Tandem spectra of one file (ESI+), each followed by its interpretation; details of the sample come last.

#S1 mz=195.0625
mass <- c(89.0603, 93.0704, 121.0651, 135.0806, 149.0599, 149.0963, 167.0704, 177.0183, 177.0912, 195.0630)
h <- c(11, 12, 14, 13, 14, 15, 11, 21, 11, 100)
Ion formula probably C8H12NaO4+. Retention 2.1 min.
Annotated peaks: 195.0630 C8H12NaO4+ (precursor); 121.0651 C8H9O+ (loss of H3NaO3); 93.0704 C7H9+; 89.0603 C4H9O2+

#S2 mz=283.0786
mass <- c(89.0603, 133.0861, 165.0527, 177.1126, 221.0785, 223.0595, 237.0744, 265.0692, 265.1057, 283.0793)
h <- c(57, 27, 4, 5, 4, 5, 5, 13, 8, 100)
Ion C11H16NaO7+, likely [M+Na]+ of C11H16O7; structure open. Retention 2.2 min.
Annotated peaks: 283.0793 C11H16NaO7+ (precursor); 265.0692 C11H14NaO6+ (loss of H2O); 237.0744 C10H14NaO5+ (loss of CH2O2); 221.0785 C10H14NaO4+ (loss of CH2O3); 165.0527 C7H10NaO3+; 133.0861 C6H13O3+; 89.0603 C4H9O2+

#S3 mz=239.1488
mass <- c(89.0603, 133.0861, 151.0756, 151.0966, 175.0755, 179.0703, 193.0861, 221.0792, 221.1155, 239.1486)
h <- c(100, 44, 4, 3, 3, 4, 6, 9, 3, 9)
[M+H]+ of C10H22O6, probably pentaethylene glycol, OCCOCCOCCOCCOCCO. Class: Organooxygen compounds. Retention 2.2 min.
Ranked candidates for C10H22O6 [M+H]+: pentaethylene glycol, OCCOCCOCCOCCOCCO 0.86; not listed 0.14
Annotated peaks: 239.1486 C10H23O6+ (precursor); 151.0756 C9H11O2+ (loss of CH12O4); 133.0861 C6H13O3+ (piece *CCOCCOCCO); 89.0603 C4H9O2+ (piece *CCOCCO)

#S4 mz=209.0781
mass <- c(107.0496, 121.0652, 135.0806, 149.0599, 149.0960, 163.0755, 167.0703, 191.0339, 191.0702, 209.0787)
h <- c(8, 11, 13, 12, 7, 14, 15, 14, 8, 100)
Ion C9H14NaO4+, likely [M+Na]+ of C9H14O4; structure open. A better scan would help confirm this. Retention 2.2 min.
Annotated peaks: 209.0787 C9H14NaO4+ (precursor); 167.0703 C9H11O3+ (loss of H3NaO); 149.0599 C9H9O2+ (loss of H5NaO2); 135.0806 C9H11O+ (loss of H3NaO3); 121.0652 C8H9O+ (loss of CH5NaO3); 107.0496 C7H7O+

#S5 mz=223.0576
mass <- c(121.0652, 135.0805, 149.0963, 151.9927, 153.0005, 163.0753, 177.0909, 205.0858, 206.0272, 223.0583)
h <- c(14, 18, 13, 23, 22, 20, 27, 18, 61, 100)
Ion C9H12NaO5+, likely [M+Na]+ of C9H12O5; structure open. Retention 2.2 min.

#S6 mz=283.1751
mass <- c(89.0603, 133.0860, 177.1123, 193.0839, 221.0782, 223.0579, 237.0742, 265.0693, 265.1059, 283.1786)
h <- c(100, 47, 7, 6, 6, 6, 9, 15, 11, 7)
[M+H]+ of C12H26O7; best candidate, uncertain: Hexaethylene glycol, OCCOCCOCCOCCOCCOCCO. Retention 2.2 min.
Ranked candidates for C12H26O7 [M+H]+: Hexaethylene glycol, OCCOCCOCCOCCOCCOCCO 0.61; not listed 0.39
Annotated peaks: 283.1786 C12H27O7+ (precursor); 177.1123 C8H17O4+; 133.0860 C6H13O3+; 89.0603 C4H9O2+

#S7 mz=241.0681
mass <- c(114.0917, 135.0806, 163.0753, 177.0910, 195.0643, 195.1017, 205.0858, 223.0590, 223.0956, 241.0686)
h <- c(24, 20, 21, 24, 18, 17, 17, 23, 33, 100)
Ion C9H14NaO6+, likely [M+Na]+ of C9H14O6; structure open. Retention 2.2 min.
Annotated peaks: 241.0686 C9H14NaO6+ (precursor); 223.0590 C9H12NaO5+ (loss of H2O); 195.0643 C8H12NaO4+ (loss of CH2O2)

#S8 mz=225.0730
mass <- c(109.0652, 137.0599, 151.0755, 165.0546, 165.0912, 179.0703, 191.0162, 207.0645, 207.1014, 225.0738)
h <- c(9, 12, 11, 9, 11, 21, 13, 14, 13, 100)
Ion C9H14NaO5+, likely [M+Na]+ of C9H14O5; structure open. A better scan would help confirm this. Retention 2.2 min.
Annotated peaks: 225.0738 C9H14NaO5+ (precursor); 165.0546 C9H9O3+ (loss of H5NaO2); 151.0755 C9H11O2+ (loss of H3NaO3); 137.0599 C8H9O2+ (loss of CH5NaO3); 109.0652 C7H9O+

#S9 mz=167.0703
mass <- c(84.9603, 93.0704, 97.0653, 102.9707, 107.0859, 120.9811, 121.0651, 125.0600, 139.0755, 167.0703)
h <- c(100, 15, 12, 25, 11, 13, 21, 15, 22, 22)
Composition C9H11O3+; not identified further. Much of the strong signal is not assigned to this ion. Retention 2.2 min.

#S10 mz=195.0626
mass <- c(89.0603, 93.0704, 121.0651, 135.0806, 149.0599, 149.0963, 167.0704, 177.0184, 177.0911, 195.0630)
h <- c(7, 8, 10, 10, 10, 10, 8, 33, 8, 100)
Ion formula probably C8H12NaO4+. A better scan would help confirm this. Retention 2.2 min.

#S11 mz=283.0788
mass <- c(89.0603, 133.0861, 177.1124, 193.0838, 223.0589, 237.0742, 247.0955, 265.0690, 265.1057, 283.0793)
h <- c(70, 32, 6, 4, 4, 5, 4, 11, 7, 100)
Ion C11H16NaO7+, likely [M+Na]+ of C11H16O7; structure open. Retention 2.3 min.
Annotated peaks: 283.0793 C11H16NaO7+ (precursor); 265.0690 C11H14NaO6+ (loss of H2O); 237.0742 C10H14NaO5+ (loss of CH2O2); 223.0589 C9H12NaO5+ (loss of C2H4O2); 193.0838 C9H14NaO3+ (loss of C2H2O4); 133.0861 C6H13O3+; 89.0603 C4H9O2+

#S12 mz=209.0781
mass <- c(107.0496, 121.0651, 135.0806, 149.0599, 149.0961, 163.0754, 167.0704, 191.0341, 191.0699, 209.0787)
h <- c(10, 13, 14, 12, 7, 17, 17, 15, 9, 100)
Ion C9H14NaO4+, likely [M+Na]+ of C9H14O4; structure open. A better scan would help confirm this. Retention 2.3 min.
Annotated peaks: 209.0787 C9H14NaO4+ (precursor); 167.0704 C9H11O3+ (loss of H3NaO); 149.0599 C9H9O2+ (loss of H5NaO2); 135.0806 C9H11O+ (loss of H3NaO3); 121.0651 C8H9O+ (loss of CH5NaO3); 107.0496 C7H7O+

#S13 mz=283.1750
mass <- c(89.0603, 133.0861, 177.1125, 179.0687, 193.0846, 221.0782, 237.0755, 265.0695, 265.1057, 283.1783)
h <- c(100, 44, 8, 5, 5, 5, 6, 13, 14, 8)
[M+H]+ of C12H26O7; best candidate, uncertain: Hexaethylene glycol, OCCOCCOCCOCCOCCOCCO. Retention 2.3 min.
Ranked candidates for C12H26O7 [M+H]+: Hexaethylene glycol, OCCOCCOCCOCCOCCOCCO 0.61; not listed 0.39
Annotated peaks: 283.1783 C12H27O7+ (precursor); 177.1125 C8H17O4+; 133.0861 C6H13O3+; 89.0603 C4H9O2+

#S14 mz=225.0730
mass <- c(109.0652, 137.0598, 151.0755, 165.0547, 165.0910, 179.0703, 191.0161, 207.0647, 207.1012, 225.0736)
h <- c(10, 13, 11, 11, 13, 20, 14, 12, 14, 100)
Ion C9H14NaO5+, likely [M+Na]+ of C9H14O5; structure open. Retention 2.3 min.
Annotated peaks: 225.0736 C9H14NaO5+ (precursor); 165.0547 C9H9O3+ (loss of H5NaO2); 151.0755 C9H11O2+ (loss of H3NaO3); 137.0598 C8H9O2+ (loss of CH5NaO3); 109.0652 C7H9O+

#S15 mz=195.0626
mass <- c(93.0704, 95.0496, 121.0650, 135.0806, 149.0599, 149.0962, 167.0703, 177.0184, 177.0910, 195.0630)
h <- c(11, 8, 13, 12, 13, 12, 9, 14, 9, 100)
Ion formula probably C8H12NaO4+. Retention 2.4 min.
Annotated peaks: 195.0630 C8H12NaO4+ (precursor); 121.0650 C8H9O+ (loss of H3NaO3); 95.0496 C6H7O+; 93.0704 C7H9+

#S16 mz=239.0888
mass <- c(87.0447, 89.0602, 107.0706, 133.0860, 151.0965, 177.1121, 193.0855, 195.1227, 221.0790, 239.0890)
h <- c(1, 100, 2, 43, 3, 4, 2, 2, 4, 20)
Ion C10H16NaO5+, likely [M+Na]+ of C10H16O5; structure open. A better scan would help confirm this. Retention 2.4 min.
Annotated peaks: 239.0890 C10H16NaO5+ (precursor); 221.0790 C10H14NaO4+ (loss of H2O); 133.0860 C6H13O3+; 89.0602 C4H9O2+

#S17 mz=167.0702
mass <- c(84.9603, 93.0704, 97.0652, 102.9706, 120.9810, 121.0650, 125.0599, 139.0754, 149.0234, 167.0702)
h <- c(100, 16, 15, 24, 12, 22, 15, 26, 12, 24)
Composition C9H11O3+; not identified further. Much of the strong signal is not assigned to this ion. Retention 2.4 min.

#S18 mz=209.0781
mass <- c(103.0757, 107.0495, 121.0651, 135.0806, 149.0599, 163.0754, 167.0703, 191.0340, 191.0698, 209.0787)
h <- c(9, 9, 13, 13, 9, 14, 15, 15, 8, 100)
Ion C9H14NaO4+, likely [M+Na]+ of C9H14O4; structure open. A better scan would help confirm this. Retention 2.4 min.
Annotated peaks: 209.0787 C9H14NaO4+ (precursor); 167.0703 C9H11O3+ (loss of H3NaO); 149.0599 C9H9O2+ (loss of H5NaO2); 135.0806 C9H11O+ (loss of H3NaO3); 121.0651 C8H9O+ (loss of CH5NaO3); 107.0495 C7H7O+; 103.0757 C5H11O2+

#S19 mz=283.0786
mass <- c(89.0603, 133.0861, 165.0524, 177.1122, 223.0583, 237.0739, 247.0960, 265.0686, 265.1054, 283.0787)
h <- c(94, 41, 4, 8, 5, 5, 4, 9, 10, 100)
Ion C11H16NaO7+, likely [M+Na]+ of C11H16O7; structure open. Retention 2.4 min.
Annotated peaks: 283.0787 C11H16NaO7+ (precursor); 265.0686 C11H14NaO6+ (loss of H2O); 237.0739 C10H14NaO5+ (loss of CH2O2); 223.0583 C9H12NaO5+ (loss of C2H4O2); 165.0524 C7H10NaO3+; 133.0861 C6H13O3+; 89.0603 C4H9O2+

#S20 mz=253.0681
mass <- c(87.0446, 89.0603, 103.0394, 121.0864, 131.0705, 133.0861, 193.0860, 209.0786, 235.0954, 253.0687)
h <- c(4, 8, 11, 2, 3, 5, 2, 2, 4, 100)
Ion C10H14NaO6+, likely [M+Na]+ of C10H14O6; structure open. Retention 2.4 min.
Annotated peaks: 253.0687 C10H14NaO6+ (precursor); 209.0786 C9H14NaO4+ (loss of CO2); 133.0861 C6H13O3+; 131.0705 C6H11O3+; 103.0394 C4H7O3+; 89.0603 C4H9O2+; 87.0446 C4H7O2+

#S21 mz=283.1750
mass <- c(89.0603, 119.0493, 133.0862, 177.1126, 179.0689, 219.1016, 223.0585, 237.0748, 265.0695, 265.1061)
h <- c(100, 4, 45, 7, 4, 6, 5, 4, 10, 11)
[M+H]+ of C12H26O7; probably Hexaethylene glycol, OCCOCCOCCOCCOCCOCCO or a near isomer. Retention 2.4 min.
Ranked candidates for C12H26O7 [M+H]+: Hexaethylene glycol, OCCOCCOCCOCCOCCOCCO 0.49; not listed 0.51
Annotated peaks: 177.1126 C8H17O4+; 133.0862 C6H13O3+; 119.0493 C8H7O+; 89.0603 C4H9O2+

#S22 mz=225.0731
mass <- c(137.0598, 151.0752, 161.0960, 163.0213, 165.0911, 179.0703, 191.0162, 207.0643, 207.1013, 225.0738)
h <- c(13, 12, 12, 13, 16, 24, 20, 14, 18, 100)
Ion formula probably C9H14NaO5+. Retention 2.4 min.
Annotated peaks: 225.0738 C9H14NaO5+ (precursor); 207.0643 C9H12NaO4+ (loss of H2O); 151.0752 C9H11O2+ (loss of H3NaO3); 137.0598 C8H9O2+ (loss of CH5NaO3)

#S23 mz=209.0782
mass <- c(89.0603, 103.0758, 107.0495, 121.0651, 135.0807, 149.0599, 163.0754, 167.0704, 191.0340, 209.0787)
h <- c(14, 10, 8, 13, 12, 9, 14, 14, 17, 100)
Ion C9H14NaO4+, likely [M+Na]+ of C9H14O4; structure open. A better scan would help confirm this. Retention 2.5 min.
Annotated peaks: 209.0787 C9H14NaO4+ (precursor); 167.0704 C9H11O3+ (loss of H3NaO); 149.0599 C9H9O2+ (loss of H5NaO2); 135.0807 C9H11O+ (loss of H3NaO3); 121.0651 C8H9O+ (loss of CH5NaO3); 107.0495 C7H7O+; 103.0758 C5H11O2+; 89.0603 C4H9O2+

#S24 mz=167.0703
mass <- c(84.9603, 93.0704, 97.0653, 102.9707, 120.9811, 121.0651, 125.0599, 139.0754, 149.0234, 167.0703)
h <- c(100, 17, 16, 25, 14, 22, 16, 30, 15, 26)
Composition C9H11O3+; not identified further. Much of the strong signal is not assigned to this ion. Retention 2.5 min.

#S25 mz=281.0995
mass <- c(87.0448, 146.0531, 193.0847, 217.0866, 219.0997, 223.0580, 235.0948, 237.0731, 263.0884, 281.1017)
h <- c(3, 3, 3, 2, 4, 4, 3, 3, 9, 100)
Ion C12H18NaO6+, likely [M+Na]+ of C12H18O6; structure open. Retention 2.5 min.
Annotated peaks: 281.1017 C12H18NaO6+ (precursor); 237.0731 C10H14NaO5+ (loss of C2H4O); 235.0948 C11H16NaO4+ (loss of CH2O2); 223.0580 C9H12NaO5+ (loss of C3H6O); 219.0997 C11H16NaO3+ (loss of CH2O3); 193.0847 C9H14NaO3+ (loss of C3H4O3); 87.0448 C4H7O2+

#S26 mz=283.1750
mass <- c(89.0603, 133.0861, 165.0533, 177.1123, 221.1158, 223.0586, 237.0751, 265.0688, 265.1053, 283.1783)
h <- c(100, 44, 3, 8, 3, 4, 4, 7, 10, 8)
[M+H]+ of C12H26O7, probably Hexaethylene glycol, OCCOCCOCCOCCOCCOCCO. Retention 2.5 min.
Ranked candidates for C12H26O7 [M+H]+: Hexaethylene glycol, OCCOCCOCCOCCOCCOCCO 0.78; not listed 0.22
Annotated peaks: 283.1783 C12H27O7+ (precursor); 177.1123 C8H17O4+ (piece *CCOCCOCCOCCO); 133.0861 C6H13O3+ (piece *CCOCCOCCO); 89.0603 C4H9O2+ (piece *CCOCCO)

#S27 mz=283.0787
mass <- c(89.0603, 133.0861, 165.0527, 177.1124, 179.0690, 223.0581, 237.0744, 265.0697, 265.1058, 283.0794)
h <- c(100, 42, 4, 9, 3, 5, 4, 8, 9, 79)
Ion C11H16NaO7+, likely [M+Na]+ of C11H16O7; structure open. Retention 2.5 min.
Annotated peaks: 283.0794 C11H16NaO7+ (precursor); 265.0697 C11H14NaO6+ (loss of H2O); 237.0744 C10H14NaO5+ (loss of CH2O2); 223.0581 C9H12NaO5+ (loss of C2H4O2); 133.0861 C6H13O3+; 89.0603 C4H9O2+

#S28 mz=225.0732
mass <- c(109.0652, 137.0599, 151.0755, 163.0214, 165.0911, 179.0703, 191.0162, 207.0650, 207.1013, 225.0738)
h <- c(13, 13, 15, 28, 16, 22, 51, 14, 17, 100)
Ion C9H14NaO5+, likely [M+Na]+ of C9H14O5; structure open. Retention 2.5 min.

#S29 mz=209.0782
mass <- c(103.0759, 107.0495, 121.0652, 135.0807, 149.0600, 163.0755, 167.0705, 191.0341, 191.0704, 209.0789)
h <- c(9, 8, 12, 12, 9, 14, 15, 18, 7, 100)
Ion C9H14NaO4+, likely [M+Na]+ of C9H14O4; structure open. A better scan would help confirm this. Retention 2.6 min.
Annotated peaks: 209.0789 C9H14NaO4+ (precursor); 167.0705 C9H11O3+ (loss of H3NaO); 149.0600 C9H9O2+ (loss of H5NaO2); 135.0807 C9H11O+ (loss of H3NaO3); 121.0652 C8H9O+ (loss of CH5NaO3); 107.0495 C7H7O+; 103.0759 C5H11O2+

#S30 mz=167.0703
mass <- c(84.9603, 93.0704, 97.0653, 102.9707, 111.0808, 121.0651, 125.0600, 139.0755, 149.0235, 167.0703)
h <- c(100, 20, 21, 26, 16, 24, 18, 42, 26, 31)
Composition C9H11O3+; not identified further. Retention 2.6 min.
Annotated peaks: 167.0703 C9H11O3+ (precursor); 139.0755 C8H11O2+ (loss of CO); 125.0600 C7H9O2+ (loss of C2H2O); 121.0651 C8H9O+ (loss of CH2O2); 111.0808 C7H11O+ (loss of C2O2); 97.0653 C6H9O+ (loss of C3H2O2); 93.0704 C7H9+ (loss of C2H2O3)

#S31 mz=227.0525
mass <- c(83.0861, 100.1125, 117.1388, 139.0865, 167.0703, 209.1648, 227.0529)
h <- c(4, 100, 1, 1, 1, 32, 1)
Composition C8H12NaO6+; not identified further. A better scan would help confirm this. Much of the strong signal is not assigned to this ion. Retention 2.6 min.

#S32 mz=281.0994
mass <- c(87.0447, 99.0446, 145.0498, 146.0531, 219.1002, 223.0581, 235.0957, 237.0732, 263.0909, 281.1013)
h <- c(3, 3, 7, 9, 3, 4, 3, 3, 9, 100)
Ion C12H18NaO6+, likely [M+Na]+ of C12H18O6; structure open. Retention 2.6 min.
Annotated peaks: 281.1013 C12H18NaO6+ (precursor); 237.0732 C10H14NaO5+ (loss of C2H4O); 235.0957 C11H16NaO4+ (loss of CH2O2); 223.0581 C9H12NaO5+ (loss of C3H6O); 219.1002 C11H16NaO3+ (loss of CH2O3); 145.0498 C6H9O4+; 99.0446 C5H7O2+; 87.0447 C4H7O2+

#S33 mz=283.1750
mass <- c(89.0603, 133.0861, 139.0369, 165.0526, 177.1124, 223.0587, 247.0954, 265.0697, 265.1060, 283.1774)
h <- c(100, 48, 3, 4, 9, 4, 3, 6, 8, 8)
[M+H]+ of C12H26O7, probably Hexaethylene glycol, OCCOCCOCCOCCOCCOCCO. Retention 2.6 min.
Ranked candidates for C12H26O7 [M+H]+: Hexaethylene glycol, OCCOCCOCCOCCOCCOCCO 0.79; not listed 0.21
Annotated peaks: 283.1774 C12H27O7+ (precursor); 177.1124 C8H17O4+ (piece *CCOCCOCCOCCO); 133.0861 C6H13O3+ (piece *CCOCCOCCO); 89.0603 C4H9O2+ (piece *CCOCCO)

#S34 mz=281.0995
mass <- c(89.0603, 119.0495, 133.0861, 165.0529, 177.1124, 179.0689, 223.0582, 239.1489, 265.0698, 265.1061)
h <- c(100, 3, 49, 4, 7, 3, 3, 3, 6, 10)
Ion C12H18NaO6+, likely [M+Na]+ of C12H18O6; structure open. A better scan would help confirm this. Retention 2.6 min.
Annotated peaks: 265.0698 C11H14NaO6+ (loss of CH4); 177.1124 C8H17O4+; 133.0861 C6H13O3+; 89.0603 C4H9O2+

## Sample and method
Study organism: Lingulodinium
Acquired on: Q Exactive
Preparation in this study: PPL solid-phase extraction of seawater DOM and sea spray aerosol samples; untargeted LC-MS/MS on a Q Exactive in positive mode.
Material: sea spray aerosol (PPL extracted)
Setting: coastal pier, red tide bloom
Method: positive mode
Dataset: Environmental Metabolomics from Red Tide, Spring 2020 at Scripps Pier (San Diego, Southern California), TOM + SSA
